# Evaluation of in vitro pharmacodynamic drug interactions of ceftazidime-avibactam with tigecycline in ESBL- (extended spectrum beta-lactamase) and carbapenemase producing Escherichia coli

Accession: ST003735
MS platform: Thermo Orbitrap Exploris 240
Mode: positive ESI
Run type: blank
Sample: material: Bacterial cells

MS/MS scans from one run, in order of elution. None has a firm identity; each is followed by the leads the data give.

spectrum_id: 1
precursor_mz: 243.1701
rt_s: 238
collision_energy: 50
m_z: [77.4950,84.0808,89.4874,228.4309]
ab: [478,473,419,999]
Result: The ion is C12H23N2O3+. This scan alone may not settle the call. Much of the strong signal is not assigned to this ion. The spectrum may be mixed.

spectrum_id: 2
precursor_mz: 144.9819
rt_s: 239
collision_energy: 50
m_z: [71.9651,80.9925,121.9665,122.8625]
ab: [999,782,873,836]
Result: Likely inorganic or metal-containing ion. Confidence 0.65. The spectrum may be mixed.

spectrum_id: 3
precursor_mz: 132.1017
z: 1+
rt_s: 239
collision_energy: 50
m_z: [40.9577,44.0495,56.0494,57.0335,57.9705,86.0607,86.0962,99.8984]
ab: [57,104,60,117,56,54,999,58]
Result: [M+H]+ of C6H13NO2; probably Leucine, CC(C)CC(N)C(=O)O or a near isomer. Class: Carboxylic acids and derivatives. Confidence 0.82.
Structure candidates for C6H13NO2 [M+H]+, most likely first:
  Leucine, CC(C)CC(N)C(=O)O 0.82
  none of these 0.18
Annotated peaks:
  86.0962 C5H12N+
  86.0607 C4H8NO+
  57.0335 C3H5O+
  56.0494 C3H6N+
  44.0495 C2H6N+

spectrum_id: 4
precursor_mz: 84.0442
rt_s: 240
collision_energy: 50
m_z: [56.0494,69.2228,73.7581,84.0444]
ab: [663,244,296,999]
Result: The ion is C4H6NO+. This scan alone may not settle the call. Confidence 0.98. The spectrum may be mixed.
Annotated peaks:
  84.0444 C4H6NO+ (precursor)
  56.0494 C3H6N+

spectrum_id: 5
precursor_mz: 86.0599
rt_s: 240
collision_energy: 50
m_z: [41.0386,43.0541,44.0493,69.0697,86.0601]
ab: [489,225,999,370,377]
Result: Likely formula C4H7NO ([M+H]+, ion C4H8NO+). Confidence 0.88. The spectrum may be mixed.
Structure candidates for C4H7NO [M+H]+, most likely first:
  pyrrolidin-3-one, O=C1CCNC1 0.10
  2-methylazetidin-3-one, CC1NCC1=O 0.03
  none of these 0.87
Annotated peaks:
  86.0601 C4H8NO+ (precursor)
  44.0493 C2H6N+
  43.0541 C3H7+
  41.0386 C3H5+

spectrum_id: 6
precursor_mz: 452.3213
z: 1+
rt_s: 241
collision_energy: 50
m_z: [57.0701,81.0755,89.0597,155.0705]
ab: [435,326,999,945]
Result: [M+NH4]+ of C22H42O8; a weak lead is Bis[2-(2-butoxyethoxy)ethyl] hexandioate, CCCCOCCOCCOC(=O)CCCCC(=O)OCCOCCOCCCC or something close to it. Confidence 0.59.
Structure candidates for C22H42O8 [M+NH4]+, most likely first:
  Bis[2-(2-butoxyethoxy)ethyl] hexandioate, CCCCOCCOCCOC(=O)CCCCC(=O)OCCOCCOCCCC 0.30
  none of these 0.70
Annotated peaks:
  155.0705 C8H11O3+
  89.0597 C4H9O2+
  57.0701 C4H9+

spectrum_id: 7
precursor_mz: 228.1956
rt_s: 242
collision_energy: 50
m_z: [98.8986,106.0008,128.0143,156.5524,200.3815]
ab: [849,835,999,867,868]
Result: Best ion formula, uncertain: C13H26NO2+. Much of the strong signal is not assigned to this ion. The spectrum may be mixed.

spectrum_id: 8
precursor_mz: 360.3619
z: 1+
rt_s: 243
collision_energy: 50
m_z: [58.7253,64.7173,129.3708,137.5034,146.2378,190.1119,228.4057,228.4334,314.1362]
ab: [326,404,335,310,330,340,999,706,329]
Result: The ion is C25H46N+. This scan alone may not settle the call. Much of the strong signal is not assigned to this ion.

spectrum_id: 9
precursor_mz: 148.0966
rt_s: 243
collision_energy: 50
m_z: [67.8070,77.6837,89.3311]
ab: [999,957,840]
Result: Best ion formula, uncertain: C6H14NO3+. This ion alone may not settle the call. Much of the strong signal is not assigned to this ion.

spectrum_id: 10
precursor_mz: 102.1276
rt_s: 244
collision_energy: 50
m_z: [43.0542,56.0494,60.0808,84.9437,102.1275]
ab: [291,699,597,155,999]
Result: The ion is C6H16N+. Class: Organonitrogen compounds. Confidence 1.00.
Annotated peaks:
  102.1275 C6H16N+ (precursor)
  60.0808 C3H10N+
  43.0542 C3H7+

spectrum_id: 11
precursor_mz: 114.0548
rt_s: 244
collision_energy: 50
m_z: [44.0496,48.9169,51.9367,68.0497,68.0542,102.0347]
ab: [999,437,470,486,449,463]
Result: Likely formula C5H7NO2 ([M+H]+, ion C5H8NO2+). The spectrum may be mixed.

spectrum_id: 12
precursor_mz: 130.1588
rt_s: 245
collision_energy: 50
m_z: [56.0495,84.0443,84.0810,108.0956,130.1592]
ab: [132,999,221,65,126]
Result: Best ion formula, uncertain: C8H20N+. Much of the strong signal is not assigned to this ion. The spectrum may be mixed.

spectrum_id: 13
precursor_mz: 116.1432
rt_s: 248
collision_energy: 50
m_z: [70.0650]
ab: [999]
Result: Best ion formula, uncertain: C7H18N+. Much of the strong signal is not assigned to this ion. The spectrum may be mixed.

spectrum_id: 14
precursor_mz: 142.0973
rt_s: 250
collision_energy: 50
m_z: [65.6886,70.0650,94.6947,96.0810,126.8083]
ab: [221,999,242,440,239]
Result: The ion is C6H12N3O+. This scan alone may not settle the call. The spectrum may be mixed.

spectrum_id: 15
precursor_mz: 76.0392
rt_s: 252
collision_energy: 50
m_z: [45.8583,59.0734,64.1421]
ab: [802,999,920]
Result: The ion is C2H6NO2+. This scan alone may not settle the call. Much of the strong signal is not assigned to this ion.

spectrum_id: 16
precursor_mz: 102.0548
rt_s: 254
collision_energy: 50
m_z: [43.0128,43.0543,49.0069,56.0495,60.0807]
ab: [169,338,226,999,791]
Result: Likely formula C4H7NO2 ([M+H]+, ion C4H8NO2+). Confidence 0.85. The spectrum may be mixed.
Annotated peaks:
  56.0495 C3H6N+
  49.0069 C4H+
  43.0543 C3H7+

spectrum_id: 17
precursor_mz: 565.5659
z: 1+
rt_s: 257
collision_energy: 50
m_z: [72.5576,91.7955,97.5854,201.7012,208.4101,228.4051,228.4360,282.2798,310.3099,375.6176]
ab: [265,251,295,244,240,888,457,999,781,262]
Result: Likely formula C36H72N2O2 ([M+H]+, ion C36H73N2O2+). Much of the strong signal is not assigned to this ion.

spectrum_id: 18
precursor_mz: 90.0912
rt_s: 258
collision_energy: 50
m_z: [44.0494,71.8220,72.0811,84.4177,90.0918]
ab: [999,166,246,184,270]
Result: Likely formula C4H11NO ([M+H]+, ion C4H12NO+). Class: Organonitrogen compounds. Confidence 0.99. The spectrum may be mixed.
Structure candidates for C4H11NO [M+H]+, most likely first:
  Dimethylethanolamine, CN(C)CCO 0.38
  2-(ethylamino)ethanol, CCNCCO 0.12
  3-(methylamino)propan-1-ol, CNCCCO 0.04
  none of these 0.46
Annotated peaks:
  90.0918 C4H12NO+ (precursor)
  72.0811 C4H10N+
  44.0494 C2H6N+

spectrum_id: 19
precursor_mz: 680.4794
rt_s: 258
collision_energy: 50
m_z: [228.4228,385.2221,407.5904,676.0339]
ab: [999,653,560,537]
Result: Best ion formula, uncertain: C42H67NO4P+. This ion alone may not settle the call. Much of the strong signal is not assigned to this ion.

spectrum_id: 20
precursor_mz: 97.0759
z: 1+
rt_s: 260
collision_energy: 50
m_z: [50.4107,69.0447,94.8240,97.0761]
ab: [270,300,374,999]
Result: The ion is C5H9N2+. This ion alone may not settle the call.

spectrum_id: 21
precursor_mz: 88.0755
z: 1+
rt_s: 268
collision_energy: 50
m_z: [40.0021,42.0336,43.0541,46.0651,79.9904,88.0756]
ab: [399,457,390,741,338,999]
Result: Likely formula C4H9NO ([M+H]+, ion C4H10NO+). Confidence 0.74. The spectrum may be mixed.
Structure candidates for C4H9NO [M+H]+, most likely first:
  Dimethylacetamide, CC(=O)N(C)C 0.11
  Butyramide, CCCC(N)=O 0.04
  2,3-dimethyloxiran-2-amine, CC1OC1(C)N 0.03
  none of these 0.82
Annotated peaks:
  88.0756 C4H10NO+ (precursor)
  46.0651 C2H8N+
  43.0541 C3H7+
  42.0336 C2H4N+

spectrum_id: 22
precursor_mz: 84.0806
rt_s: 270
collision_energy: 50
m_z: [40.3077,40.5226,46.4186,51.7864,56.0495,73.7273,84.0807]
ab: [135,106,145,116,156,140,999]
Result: The ion is C5H10N+. This scan alone may not settle the call.

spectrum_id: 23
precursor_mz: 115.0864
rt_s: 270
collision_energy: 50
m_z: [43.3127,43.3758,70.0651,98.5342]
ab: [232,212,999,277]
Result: The ion is C5H11N2O+. This scan alone may not settle the call. Confidence 0.98.
Structure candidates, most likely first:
  Ornithine, NCCCC(N)C(=O)O as [M+H-H2O]+ 0.29
  prolinamide, NC(=O)C1CCCN1 as [M+H]+ 0.06
  3-aminopiperidin-2-one, NC1CCCNC1=O as [M+H]+ 0.04
  none of these 0.61
Annotated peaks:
  70.0651 C4H8N+

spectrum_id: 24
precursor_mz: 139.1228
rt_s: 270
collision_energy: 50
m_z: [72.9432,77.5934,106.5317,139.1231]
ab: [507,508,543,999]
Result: Best ion formula, uncertain: C8H15N2+. This ion alone may not settle the call. Much of the strong signal is not assigned to this ion. The spectrum may be mixed.

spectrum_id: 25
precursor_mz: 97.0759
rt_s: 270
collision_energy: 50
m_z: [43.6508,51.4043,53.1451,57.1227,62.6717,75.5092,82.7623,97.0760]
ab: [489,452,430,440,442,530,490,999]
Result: Best ion formula, uncertain: C5H9N2+. This ion alone may not settle the call. Much of the strong signal is not assigned to this ion.

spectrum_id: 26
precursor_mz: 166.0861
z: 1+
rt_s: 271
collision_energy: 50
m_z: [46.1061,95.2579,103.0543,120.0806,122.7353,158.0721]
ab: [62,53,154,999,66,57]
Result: Likely formula C9H11NO2 ([M+H]+, ion C9H12NO2+). Confidence 0.79.
Structure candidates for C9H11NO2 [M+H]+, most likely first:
  Phenylalanine, NC(Cc1ccccc1)C(=O)O 0.26
  none of these 0.74
Annotated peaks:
  120.0806 C8H10N+
  103.0543 C8H7+

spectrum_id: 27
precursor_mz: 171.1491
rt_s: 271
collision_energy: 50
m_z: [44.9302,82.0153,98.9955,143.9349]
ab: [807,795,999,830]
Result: Best ion formula, uncertain: C9H19N2O+. This scan alone may not settle the call. Much of the strong signal is not assigned to this ion.

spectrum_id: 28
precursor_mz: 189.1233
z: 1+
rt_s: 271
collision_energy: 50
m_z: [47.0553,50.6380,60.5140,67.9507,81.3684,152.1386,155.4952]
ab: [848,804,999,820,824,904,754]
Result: The ion is C8H17N2O3+. This scan alone may not settle the call. Much of the strong signal is not assigned to this ion.

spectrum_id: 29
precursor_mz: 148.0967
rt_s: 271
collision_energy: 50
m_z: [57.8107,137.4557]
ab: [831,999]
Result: The ion is C6H14NO3+. This scan alone may not settle the call. Much of the strong signal is not assigned to this ion.

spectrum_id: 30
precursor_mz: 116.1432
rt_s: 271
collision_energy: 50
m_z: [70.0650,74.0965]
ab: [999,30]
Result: Best ion formula, uncertain: C7H18N+. Much of the strong signal is not assigned to this ion. The spectrum may be mixed.

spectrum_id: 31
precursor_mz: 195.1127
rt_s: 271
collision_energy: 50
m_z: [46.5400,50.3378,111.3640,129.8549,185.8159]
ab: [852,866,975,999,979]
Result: The ion is C10H15N2O2+. This scan alone may not settle the call. Much of the strong signal is not assigned to this ion. The spectrum may be mixed.

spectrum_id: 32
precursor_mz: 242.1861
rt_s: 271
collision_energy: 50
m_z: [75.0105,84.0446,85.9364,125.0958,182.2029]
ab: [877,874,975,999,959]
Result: The ion is C12H24N3O2+. This scan alone may not settle the call. Confidence 0.94.
Structure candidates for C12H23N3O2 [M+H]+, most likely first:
  3-(4-aminobutyl)-6-(2-methylpropyl)piperazine-2,5-dione, CC(C)CC1NC(=O)C(CCCCN)NC1=O 0.33
  3-(4-aminobutyl)-6-[(2S)-butan-2-yl]piperazine-2,5-dione, CCC(C)C1NC(=O)C(CCCCN)NC1=O (in silico) 0.08
  none of these 0.59
Annotated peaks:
  125.0958 C8H13O+
  84.0446 C4H6NO+

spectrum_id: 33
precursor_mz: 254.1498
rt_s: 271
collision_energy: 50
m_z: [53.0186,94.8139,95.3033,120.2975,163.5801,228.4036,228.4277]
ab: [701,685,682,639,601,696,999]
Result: The ion is C12H20N3O3+. This scan alone may not settle the call. Much of the strong signal is not assigned to this ion.

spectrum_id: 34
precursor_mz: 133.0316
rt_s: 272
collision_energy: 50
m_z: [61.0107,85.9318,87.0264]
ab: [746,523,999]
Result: Likely formula C5H8O2S ([M+H]+, ion C5H9O2S+). Confidence 0.72. The spectrum may be mixed.
Annotated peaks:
  87.0264 C4H7S+
  61.0107 C2H5S+
